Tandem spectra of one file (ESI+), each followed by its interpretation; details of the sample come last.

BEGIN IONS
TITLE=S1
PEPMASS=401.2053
354.1998 8
286.1780 10
230.1574 12
229.1556 100 C11H21N2O3+
224.1046 18
145.0618 9 C5H9N2O3+
127.0872 14 C6H11N2O+
88.0385 8 C3H6NO2+
86.0970 12 C5H12N+
70.0653 18 C4H8N+
END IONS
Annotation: C17H29N4O7+; most likely C17H28N4O7 as [M+H]+. No structure assigned. This scan alone may not settle the call. (p = 0.91). Retention time: 147 s.
Ranked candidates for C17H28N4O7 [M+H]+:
  CCC(C)C(NC(=O)C1CCCN1C(=O)CNC(=O)C(N)CC(=O)O)C(=O)O (in silico) 0.08
  CC(C)CC(NC(=O)C1CCCN1C(=O)CNC(=O)C(N)CC(=O)O)C(=O)O (in silico) 0.03
  not listed 0.89

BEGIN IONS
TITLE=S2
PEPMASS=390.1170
390.1169 96 precursor
228.0634 100 C11H11NNaO3+
203.0555 9 C8H11O6+
185.0410 10 C6H10NaO5+
182.0565 14 C10H9NNaO+
136.0789 9
133.0840 13
120.0809 21 C8H10N+
110.0729 15
84.0453 13 C4H6NO+
END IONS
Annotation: C17H21NNaO8+; most likely C17H21NO8 as [M+Na]+. No structure assigned. Another ion of the same compound would help confirm this. (p = 0.89). Retention time: 174 s.

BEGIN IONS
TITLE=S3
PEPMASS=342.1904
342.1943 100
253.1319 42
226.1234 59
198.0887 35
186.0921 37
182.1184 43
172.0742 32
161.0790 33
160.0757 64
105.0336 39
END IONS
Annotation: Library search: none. Tentative formulas, best first: C17H28NO6+, score 0.52. Under C17H28NO6+: peaks explained: 226.1234 C15H16NO+, 186.0921 C12H12NO+, 182.1184 C10H16NO2+, 160.0757 C10H10NO+, 105.0336 C7H5O+. Retention time: 129 s.

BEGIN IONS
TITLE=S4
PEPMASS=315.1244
254.1053 7
183.0510 11
163.0407 16
153.0513 7
150.0636 22
149.0605 100 C9H9O2+
148.0765 7
136.0775 10
106.0376 7
105.0330 52 C7H5O+
END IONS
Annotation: [M+H]+ of C18H18O5; probably Diethylene glycol dibenzoate, O=C(OCCOCCOC(=O)c1ccccc1)c1ccccc1 or a near isomer. (p = 0.85). Retention time: 60 s.
Ranked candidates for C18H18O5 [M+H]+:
  Diethylene glycol dibenzoate, O=C(OCCOCCOC(=O)c1ccccc1)c1ccccc1 0.42
  not listed 0.58

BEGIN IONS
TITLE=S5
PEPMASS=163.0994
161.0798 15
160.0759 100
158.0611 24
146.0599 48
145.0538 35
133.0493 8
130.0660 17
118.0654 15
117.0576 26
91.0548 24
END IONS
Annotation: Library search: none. Formula: undetermined. Losses from the precursor: C2H6O to 117.0576. Small ions: 118.0654 C8H8N+, 91.0548 C7H7+. Possible markers: 91.0548 (benzyl or tropylium). Retention time: 176 s.

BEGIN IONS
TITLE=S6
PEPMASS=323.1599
275.0455 6
182.0825 12
165.0736 10
164.0709 100 C9H10NO2+
163.0391 3
140.0715 3
136.0758 46 C8H10NO+
125.0786 3
124.0759 33 C7H10NO+
96.0818 4 C6H10N+
END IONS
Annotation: Best ion formula, uncertain: C16H23N2O5+. (p = 0.51). Retention time: 192 s.

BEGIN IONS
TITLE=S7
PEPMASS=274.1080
274.1083 100 precursor
260.0923 11 C14H14NO4+
259.0844 67 C14H13NO4+•
258.0751 9 C14H12NO4+
244.0598 14 C13H10NO4+
216.0664 8 C12H10NO3+
215.0958 13
214.0916 9
153.0613 8
129.1020 10
END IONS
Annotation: C15H16NO4+; most likely C15H15NO4 as [M+H]+. No structure assigned. (p = 0.85). Retention time: 52 s.

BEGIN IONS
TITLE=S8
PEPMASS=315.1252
201.1225 7
163.0390 10 C9H7O3+
153.0571 18
151.0672 8
149.0602 100 C9H9O2+
136.0740 8
127.0489 7
114.0555 7
105.0339 53 C7H5O+
84.0793 10
END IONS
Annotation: [M+H]+ of C18H18O5; probably Diethylene glycol dibenzoate, O=C(OCCOCCOC(=O)c1ccccc1)c1ccccc1 or a near isomer. (p = 0.85). Retention time: 58 s.
Ranked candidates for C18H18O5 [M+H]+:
  Diethylene glycol dibenzoate, O=C(OCCOCCOC(=O)c1ccccc1)c1ccccc1 0.42
  not listed 0.58

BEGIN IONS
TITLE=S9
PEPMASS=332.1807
233.1510 4 C10H21N2O4+
187.1084 19 C8H15N2O3+
175.0878 5 C10H11N2O+
163.0393 4 C9H7O3+
150.0635 11
149.0593 100 C9H9O2+
142.0872 8 C7H12NO2+
132.1023 5 C6H14NO2+
116.0723 4
105.0340 22 C7H5O+
END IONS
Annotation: C14H26N3O6+; most likely C14H25N3O6 as [M+H]+. No structure assigned. This scan alone may not settle the call. (p = 0.78). Retention time: 75 s.

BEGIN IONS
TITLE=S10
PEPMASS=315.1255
255.0660 19 C15H11O4+
243.0659 48 C14H11O4+
225.0514 17
197.0627 30
159.0929 66
150.0626 12
149.0605 100 C9H9O2+
144.0827 24
132.0814 32
105.0333 42 C7H5O+
END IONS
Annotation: [M+H]+ of C18H18O5; best candidate, uncertain: Diethylene glycol dibenzoate, O=C(OCCOCCOC(=O)c1ccccc1)c1ccccc1. This scan alone may not settle the call. (p = 0.60). Retention time: 200 s.
Ranked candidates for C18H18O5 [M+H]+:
  Diethylene glycol dibenzoate, O=C(OCCOCCOC(=O)c1ccccc1)c1ccccc1 0.60
  not listed 0.40

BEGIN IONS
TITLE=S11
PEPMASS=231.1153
168.0809 27 C12H10N+
159.0992 7
158.0964 100 C11H12N+
157.0890 15 C11H11N+•
156.0815 17 C11H10N+
154.0657 7 C11H8N+
149.0595 14 C9H9O2+
144.0795 14
143.0738 27 C10H9N+•
130.0655 17 C9H8N+ indolylmethyl (quinolinium)
END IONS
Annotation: Likely Tetrahydroharman-3-carboxylic acid, CC1NC(C(=O)O)Cc2c1[nH]c1ccccc21 (C13H14N2O2, [M+H]+). Likely class: Harmala alkaloids. (p = 0.86). Retention time: 119 s.
Ranked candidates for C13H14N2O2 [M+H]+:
  Tetrahydroharman-3-carboxylic acid, CC1NC(C(=O)O)Cc2c1[nH]c1ccccc21 0.86
  not listed 0.14

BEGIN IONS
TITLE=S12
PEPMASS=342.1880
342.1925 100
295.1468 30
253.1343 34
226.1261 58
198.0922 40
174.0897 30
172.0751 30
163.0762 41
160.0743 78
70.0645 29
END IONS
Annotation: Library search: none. Formula: undetermined. Small ions: 70.0645 C4H8N+. Possible markers: 70.0645 (proline immonium). Retention time: 126 s.

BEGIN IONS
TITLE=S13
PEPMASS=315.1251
313.1549 5
254.1061 4
243.0710 4
216.1246 12
150.0632 8
149.0600 100 C9H9O2+
129.1029 6
116.0670 5
105.0340 40 C7H5O+ benzoyl
84.0811 6
END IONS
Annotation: Likely Diethylene glycol dibenzoate, O=C(OCCOCCOC(=O)c1ccccc1)c1ccccc1 (C18H18O5, [M+H]+). This scan alone may not settle the call. (p = 0.73). Retention time: 117 s.
Ranked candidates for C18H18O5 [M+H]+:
  Diethylene glycol dibenzoate, O=C(OCCOCCOC(=O)c1ccccc1)c1ccccc1 0.73
  not listed 0.27

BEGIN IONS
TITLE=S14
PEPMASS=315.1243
187.0446 7
169.0480 9
153.0573 10
150.0659 9
149.0603 100 C9H9O2+
143.1230 6
141.0631 6
123.0424 7
105.0333 38 C7H5O+
86.0955 6
END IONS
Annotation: [M+H]+ of C18H18O5; best candidate, uncertain: Diethylene glycol dibenzoate, O=C(OCCOCCOC(=O)c1ccccc1)c1ccccc1. (p = 0.53). Retention time: 54 s.
Ranked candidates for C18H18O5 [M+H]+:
  Diethylene glycol dibenzoate, O=C(OCCOCCOC(=O)c1ccccc1)c1ccccc1 0.53
  not listed 0.47

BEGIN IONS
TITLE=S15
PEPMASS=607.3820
401.0790 24
400.0750 85
399.0711 45
395.2680 19
297.1970 11 C19H25N2O+
296.1972 73 C15H26N3O3+
214.1250 14
213.1235 100 C10H17N2O3+
197.1284 66 C10H17N2O2+
169.1335 23 C9H17N2O+
END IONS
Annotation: Best ion formula, uncertain: C30H51N6O7+. (p = 0.56). Retention time: 195 s.
Ranked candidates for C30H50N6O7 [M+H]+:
  CC(C)C(NC(=O)C1CCCN1)C(=O)NC(C(=O)NC(C(=O)N1CCCC1C(=O)N1CCCC1C(=O)O)C(C)C)C(C)C 0.40
  not listed 0.60

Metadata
Organism: Homo sapiens
MS platform: maXis
Preparation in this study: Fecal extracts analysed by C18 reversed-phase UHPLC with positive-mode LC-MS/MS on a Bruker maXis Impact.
Time: post supplementation
Method: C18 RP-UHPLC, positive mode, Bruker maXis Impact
Material: feces
Treatment: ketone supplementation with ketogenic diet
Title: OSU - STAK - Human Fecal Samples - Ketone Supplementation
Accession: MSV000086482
